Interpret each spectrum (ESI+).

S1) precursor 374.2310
SMALL PEAKS (below 5%): 257.1138 [C11H17N2O5+]. MID-SIZE PEAKS (5-20%): 114.0916 [C6H12NO+], 198.1130 [C10H16NO3+], 244.1184 [C11H18NO5+], 243.1346 [C11H19N2O4+], 328.2239 [C16H30N3O4+], 130.0502 [C5H8NO3+], 215.1394 [C10H19N2O3+], 84.0445 [C4H6NO+], 293.1870 [C16H25N2O3+]. BIG PEAKS (above 20% of base peak): 86.0967 [C5H12N+], 261.1451 [C11H21N2O5+], 132.1021 [C6H14NO2+], 374.2296 [C17H32N3O6+ (precursor)].
ID: C17H32N3O6+; most likely C17H31N3O6 as [M+H]+. No structure assigned. Estimated probability 0.98. It comes off at 2.2 min.
Candidates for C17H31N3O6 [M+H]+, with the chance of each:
9% CC(C)CC(N)C(=O)NC(CCC(=O)NC(CC(C)C)C(=O)O)C(=O)O (in silico)
3% CCC(C)C(N)C(=O)NC(CCC(=O)NC(CC(C)C)C(=O)O)C(=O)O (in silico)
88% something else

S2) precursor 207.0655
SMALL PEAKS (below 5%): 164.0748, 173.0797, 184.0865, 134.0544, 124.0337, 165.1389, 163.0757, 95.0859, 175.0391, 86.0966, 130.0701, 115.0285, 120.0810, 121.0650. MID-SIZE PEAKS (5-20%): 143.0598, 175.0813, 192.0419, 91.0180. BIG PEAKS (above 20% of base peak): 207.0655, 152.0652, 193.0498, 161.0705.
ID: Ion formula probably C11H11O4+. It comes off at 2.1 min.

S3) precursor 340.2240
MID-SIZE PEAKS (5-20%): 258.0769, 187.1075 [C8H15N2O3+], 240.0663, 166.0865 [C9H12NO2+], 294.0972, 84.0445 [C4H6NO+], 141.1022 [C7H13N2O+], 153.1387 [C9H17N2+]. BIG PEAKS (above 20% of base peak): 120.0809 [C8H10N+], 167.1545 [C10H19N2+], 223.1444 [C12H19N2O2+], 86.0967 [C5H12N+], 181.0973 [C9H13N2O2+], 195.1495 [C11H19N2O+], 340.2232 [C17H30N3O4+ (precursor)], 230.0817, 132.1021 [C6H14NO2+], 209.0926 [C10H13N2O3+], 276.0868, 84.0810 [C5H10N+], 243.1709 [C12H23N2O3+], 98.0966 [C6H12N+].
ID: C17H30N3O4+; most likely C17H29N3O4 as [M+H]+. No structure assigned. Estimated probability 0.82. It comes off at 2.2 min.

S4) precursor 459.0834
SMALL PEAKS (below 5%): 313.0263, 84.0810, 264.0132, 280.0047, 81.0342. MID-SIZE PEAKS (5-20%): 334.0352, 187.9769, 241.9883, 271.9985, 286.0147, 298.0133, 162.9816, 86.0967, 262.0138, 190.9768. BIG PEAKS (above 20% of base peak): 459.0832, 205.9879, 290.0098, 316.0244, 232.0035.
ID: Candidate ion formulas, none certain: C19H20N2NaO8S+, score 0.29. Low-mass fragments fit 86.0967 C5H12N+, 84.0810 C5H10N+. It comes off at 2.3 min.

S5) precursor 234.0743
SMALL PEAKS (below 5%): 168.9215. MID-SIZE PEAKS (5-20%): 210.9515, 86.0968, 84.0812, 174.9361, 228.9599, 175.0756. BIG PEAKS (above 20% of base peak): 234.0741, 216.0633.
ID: Neutral losses: H2O to 216.0633. Low-mass fragments fit 84.0812 C5H10N+. Commonly read as 84.0812 (lysine or pipecolate immonium), though other structures fit. It comes off at 1.9 min.

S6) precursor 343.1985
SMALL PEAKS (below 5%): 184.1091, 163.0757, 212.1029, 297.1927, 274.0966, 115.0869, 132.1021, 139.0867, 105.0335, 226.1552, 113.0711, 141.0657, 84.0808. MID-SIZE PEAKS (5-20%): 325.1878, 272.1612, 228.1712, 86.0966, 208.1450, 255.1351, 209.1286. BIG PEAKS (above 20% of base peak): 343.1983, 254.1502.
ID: Candidate ion formulas, none certain: C15H27N4O5+, score 0.76. The first would be C15H26N4O5 as [M+H]+. Under C15H27N4O5+: peaks explained: 325.1878 C15H25N4O4+, 297.1927 C14H25N4O3+, 272.1612 C12H22N3O4+, 255.1351 C12H19N2O4+, 254.1502 C12H20N3O3+, 228.1712 C11H22N3O2+, 226.1552 C11H20N3O2+, 212.1029 C9H14N3O3+, 209.1286 C11H17N2O2+, 208.1450 C11H18N3O+, 184.1091 C8H14N3O2+, 163.0757 C10H11O2+, 141.0657 C6H9N2O2+, 139.0867 C7H11N2O+, 132.1021 C6H14NO2+, 115.0869 C5H11N2O+, 113.0711 C5H9N2O+, 105.0335 C7H5O+, 86.0966 C5H12N+, 84.0808 C5H10N+. Neutral losses: H2O to 325.1878, CH2O2 to 297.1927. It comes off at 2.0 min.

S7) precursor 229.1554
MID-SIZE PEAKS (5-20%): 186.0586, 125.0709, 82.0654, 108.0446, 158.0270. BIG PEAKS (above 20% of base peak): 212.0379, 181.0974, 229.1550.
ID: C11H21N2O3+; most likely C11H20N2O3 as [M+H]+. No structure assigned. It comes off at 1.8 min.

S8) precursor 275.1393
SMALL PEAKS (below 5%): 84.0812 [C5H10N+], 132.1022 [C6H14NO2+], 229.1342 [C14H17N2O+]. MID-SIZE PEAKS (5-20%): 104.0530, 132.0810 [C9H10N+], 178.0863 [C10H12NO2+], 128.0709 [C6H10NO2+], 86.0965 [C5H12N+], 210.9504, 120.0810 [C8H10N+], 228.9628, 170.1180 [C9H16NO2+]. BIG PEAKS (above 20% of base peak): 275.1394 [C15H19N2O3+ (precursor)], 116.0708 [C5H10NO2+].
ID: Tentatively O=C(O)C1CCCN1C(=O)C1CNc2ccccc2C1 (C15H18N2O3, [M+H]+). Class: Carboxylic acids and derivatives. Estimated probability 0.66. It comes off at 2.0 min.
Candidates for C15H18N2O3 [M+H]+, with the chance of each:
66% O=C(O)C1CCCN1C(=O)C1CNc2ccccc2C1
6% O=C(O)C1CCCN1C(=O)C1Cc2ccccc2CN1
28% something else

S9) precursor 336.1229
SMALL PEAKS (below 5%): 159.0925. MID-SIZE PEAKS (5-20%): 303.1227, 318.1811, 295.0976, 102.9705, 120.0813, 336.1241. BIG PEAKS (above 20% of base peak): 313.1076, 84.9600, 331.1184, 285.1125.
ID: Likely calcium adduct ion: CaC14H22N3O4+. Estimated probability 0.66. It comes off at 2.2 min.

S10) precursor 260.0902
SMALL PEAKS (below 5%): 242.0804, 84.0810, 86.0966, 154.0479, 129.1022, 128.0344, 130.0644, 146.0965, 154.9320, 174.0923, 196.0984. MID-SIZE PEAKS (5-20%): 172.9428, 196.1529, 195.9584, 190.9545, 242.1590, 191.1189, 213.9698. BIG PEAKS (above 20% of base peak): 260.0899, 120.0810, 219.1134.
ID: Ion formula probably C12H15NNaO4+. This ion alone may not settle the call. It comes off at 1.9 min.

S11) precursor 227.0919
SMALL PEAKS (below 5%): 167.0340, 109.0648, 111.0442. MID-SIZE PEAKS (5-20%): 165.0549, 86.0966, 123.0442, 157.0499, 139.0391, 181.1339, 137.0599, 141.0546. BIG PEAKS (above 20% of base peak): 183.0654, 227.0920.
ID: Low-mass fragments fit 123.0442 C7H7O2+. It comes off at 2.0 min.

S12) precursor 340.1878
MID-SIZE PEAKS (5-20%): 86.0967 [C5H12N+], 129.0659 [C5H9N2O2+], 84.0446 [C4H6NO+]. BIG PEAKS (above 20% of base peak): 116.0708 [C5H10NO2+], 197.1287 [C10H17N2O2+].
ID: [M+H]+ of C16H25N3O5; a weak lead is CCC(C)C(NC(=O)C1CCC(=O)N1)C(=O)N1CCCC1C(=O)O or something close to it. Estimated probability 0.59. It comes off at 2.2 min.
Candidates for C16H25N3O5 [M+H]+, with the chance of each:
59% CCC(C)C(NC(=O)C1CCC(=O)N1)C(=O)N1CCCC1C(=O)O
11% CC(C)CC(NC(=O)C1CCC(=O)N1)C(=O)N1CCCC1C(=O)O
30% something else

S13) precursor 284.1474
SMALL PEAKS (below 5%): 224.1259 [C10H19NNaO3+], 225.1605, 197.1289, 86.0965 [C5H12N+], 189.0744 [C6H14NaO5+], 84.0812 [C5H10N+], 222.1467 [C11H21NNaO2+], 221.1292, 242.1867, 243.1336, 84.0443 [C4H6NO+], 132.1022 [C6H14NO2+], 161.1073, 266.1390, 136.0620, 266.1019. MID-SIZE PEAKS (5-20%): 134.0966 [C9H12N+], 162.0916 [C10H12NO+]. BIG PEAKS (above 20% of base peak): 284.1473 [C12H23NNaO5+ (precursor)].
ID: C12H23NNaO5+; most likely C12H23NO5 as [M+Na]+. No structure assigned. This ion alone may not settle the call. Estimated probability 0.87. It comes off at 2.0 min.

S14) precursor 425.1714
MID-SIZE PEAKS (5-20%): 164.0710 [C9H10NO2+], 185.0602 [C12H9O2+], 184.0763 [C12H10NO+], 136.0760 [C8H10NO+], 160.0759 [C10H10NO+], 159.0806 [C11H11O+], 146.0615, 91.0545 [C7H7+], 100.0397 [C4H6NO2+], 112.0758 [C6H10NO+]. BIG PEAKS (above 20% of base peak): 188.0710 [C11H10NO2+], 158.0967 [C11H12N+], 203.0706 [C12H11O3+], 202.0865 [C12H12NO2+], 118.0653 [C8H8N+], 156.0811 [C11H10N+], 206.0815 [C11H12NO3+], 117.0702 [C9H9+], 407.1609 [C23H23N2O5+], 120.0811 [C8H10N+], 141.0702 [C11H9+], 174.0911 [C11H12NO+].
ID: C23H25N2O6+; most likely C23H24N2O6 as [M+H]+. No structure assigned. Class: Carboxylic acids and derivatives. Estimated probability 0.75. It comes off at 2.3 min.

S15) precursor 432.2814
SMALL PEAKS (below 5%): 86.0966. MID-SIZE PEAKS (5-20%): 222.1329 [C9H20NO5+], 87.0442 [C4H7O2+]. BIG PEAKS (above 20% of base peak): 89.0599 [C4H9O2+], 133.0861 [C6H13O3+], 415.2550 [C18H39O10+], 177.1124 [C8H17O4+].
ID: Likely Nonaethylene glycol, OCCOCCOCCOCCOCCOCCOCCOCCOCCO (C18H38O10, [M+NH4]+). Class: Organooxygen compounds. Estimated probability 0.88. It comes off at 2.1 min.
Candidates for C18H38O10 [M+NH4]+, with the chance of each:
88% Nonaethylene glycol, OCCOCCOCCOCCOCCOCCOCCOCCOCCO
12% something else

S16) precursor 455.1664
SMALL PEAKS (below 5%): 208.0589 [C8H11NNaO4+], 329.0844 [C12H18NaO9+], 268.0793 [C10H15NNaO6+], 238.0690 [C9H13NNaO5+], 330.1146 [C12H21NNaO8+], 213.1228 [C10H17N2O3+], 84.0809 [C5H10N+], 86.9350, 169.0481 [C6H10NaO4+], 91.9032, 116.0716 [C5H10NO2+], 144.9403, 136.9024, 147.9489. MID-SIZE PEAKS (5-20%): 166.0480 [C6H9NNaO3+], 126.0551 [C6H8NO2+], 294.0945 [C12H17NNaO6+]. BIG PEAKS (above 20% of base peak): 455.1651 [C18H28N2NaO10+ (precursor)], 312.1055 [C12H19NNaO7+].
ID: Ion formula probably C18H28N2NaO10+. Estimated probability 0.66. It comes off at 1.9 min.
Candidates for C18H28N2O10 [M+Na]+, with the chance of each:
13% O=C(CN1CCCC1=O)OCC(O)C(O)C(O)C(O)COC(=O)CN1CCCC1=O (in silico)
87% something else

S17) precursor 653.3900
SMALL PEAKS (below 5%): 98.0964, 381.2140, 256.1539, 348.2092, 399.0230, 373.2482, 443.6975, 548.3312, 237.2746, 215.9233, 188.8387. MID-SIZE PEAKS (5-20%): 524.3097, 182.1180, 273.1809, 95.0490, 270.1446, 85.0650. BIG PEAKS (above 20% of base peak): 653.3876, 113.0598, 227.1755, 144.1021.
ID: Low-mass fragments fit 144.1021 C7H14NO2+, 113.0598 C6H9O2+, 98.0964 C6H12N+, 85.0650 C5H9O+. It comes off at 1.9 min.

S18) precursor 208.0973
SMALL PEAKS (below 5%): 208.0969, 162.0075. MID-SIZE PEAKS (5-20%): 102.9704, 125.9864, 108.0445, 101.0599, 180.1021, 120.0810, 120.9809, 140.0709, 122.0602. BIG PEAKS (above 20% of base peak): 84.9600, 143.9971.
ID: Likely calcium adduct ion: CaC5H18N3O3+. Estimated probability 0.67. It comes off at 2.2 min.

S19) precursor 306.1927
SMALL PEAKS (below 5%): 226.1805 [C13H24NO2+], 205.0976, 164.0708 [C9H10NO2+]. MID-SIZE PEAKS (5-20%): 156.1024 [C8H14NO2+], 174.1126 [C8H16NO3+], 132.1022 [C6H14NO2+], 93.0700 [C7H9+], 228.1602 [C12H22NO3+], 79.0546 [C6H7+], 86.0965 [C5H12N+], 97.0648 [C6H9O+], 114.0916 [C6H12NO+], 188.0703, 139.0757 [C8H11O2+], 260.1141. BIG PEAKS (above 20% of base peak): 270.1704 [C14H24NO4+], 121.0649 [C8H9O+], 288.1808 [C14H26NO5+], 252.1599 [C14H22NO3+], 138.0915 [C8H12NO+], 234.1494 [C14H20NO2+].
ID: C14H28NO6+; most likely C14H27NO6 as [M+H]+. No structure assigned. Estimated probability 0.81. It comes off at 2.0 min.

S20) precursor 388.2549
SMALL PEAKS (below 5%): 129.1025, 245.1499, 283.1756 [C12H27O7+], 86.0967, 130.0864. MID-SIZE PEAKS (5-20%): 84.0811. BIG PEAKS (above 20% of base peak): 89.0599 [C4H9O2+], 133.0861 [C6H13O3+], 371.2282 [C16H35O9+], 177.1124 [C8H17O4+].
ID: Likely Octaethylene glycol, OCCOCCOCCOCCOCCOCCOCCOCCO (C16H34O9, [M+NH4]+). Estimated probability 0.89. It comes off at 2.0 min.
Candidates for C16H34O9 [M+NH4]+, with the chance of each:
89% Octaethylene glycol, OCCOCCOCCOCCOCCOCCOCCOCCO
11% something else

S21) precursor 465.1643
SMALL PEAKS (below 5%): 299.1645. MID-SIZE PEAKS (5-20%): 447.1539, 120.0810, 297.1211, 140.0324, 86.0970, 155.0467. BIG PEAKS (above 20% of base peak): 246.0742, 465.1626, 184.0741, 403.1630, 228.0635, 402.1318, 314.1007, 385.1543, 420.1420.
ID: Candidate ion formulas, none certain: C23H26N2NaO7+, score 0.52. The first would be C23H26N2O7 as [M+Na]+. Under C23H26N2NaO7+: assigned ions: 447.1539 C23H24N2NaO6+, 420.1420 C22H23NNaO6+, 403.1630 C22H24N2NaO4+, 402.1318 C22H21NNaO5+, 385.1543 C22H22N2NaO3+, 314.1007 C15H17NNaO5+, 299.1645 C19H23O3+, 297.1211 C15H18N2NaO3+, 246.0742 C11H13NNaO4+, 228.0635 C11H11NNaO3+, 184.0741 C10H11NNaO+, 155.0467 C9H8NaO+, 140.0324 C4H7NNaO3+, 120.0810 C8H10N+, 86.0970 C5H12N+. Neutral losses: H2O to 447.1539, CH3NO to 420.1420. It comes off at 2.3 min.

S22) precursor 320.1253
SMALL PEAKS (below 5%): 170.0606 [C11H8NO+], 86.0967 [C5H12N+]. MID-SIZE PEAKS (5-20%): 130.0652 [C9H8N+], 159.0921 [C10H11N2+], 320.1241 [C15H18N3O5+ (precursor)], 146.0601 [C9H8NO+], 143.0453 [C5H7N2O3+], 132.0812 [C9H10N+], 166.0867 [C9H12NO2+], 88.0396 [C3H6NO2+], 302.1144 [C15H16N3O4+], 285.0879 [C15H13N2O4+], 256.1087 [C14H14N3O2+], 158.0844, 155.0448 [C6H7N2O3+]. BIG PEAKS (above 20% of base peak): 188.0709 [C11H10NO2+], 120.0809 [C8H10N+], 205.0977 [C11H13N2O2+], 274.1194 [C14H16N3O3+].
ID: [M+H]+ of C15H17N3O5; a weak lead is aspartyltryptophan, NC(CC(=O)O)C(=O)NC(Cc1c[nH]c2ccccc12)C(=O)O or something close to it. Class: Carboxylic acids and derivatives. Estimated probability 0.54. It comes off at 1.8 min.
Candidates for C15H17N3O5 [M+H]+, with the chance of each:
54% aspartyltryptophan, NC(CC(=O)O)C(=O)NC(Cc1c[nH]c2ccccc12)C(=O)O
4% NC(CC(=O)NC(Cc1c[nH]c2ccccc12)C(=O)O)C(=O)O
42% something else

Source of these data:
Sample origin: Bacillus subtilis
Mass spectrometer: Q Exactive
Preparation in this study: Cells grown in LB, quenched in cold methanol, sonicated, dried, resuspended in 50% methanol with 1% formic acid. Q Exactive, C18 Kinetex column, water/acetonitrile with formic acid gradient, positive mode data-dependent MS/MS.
Data set: Bacillus-Fungus interaction IV
Repository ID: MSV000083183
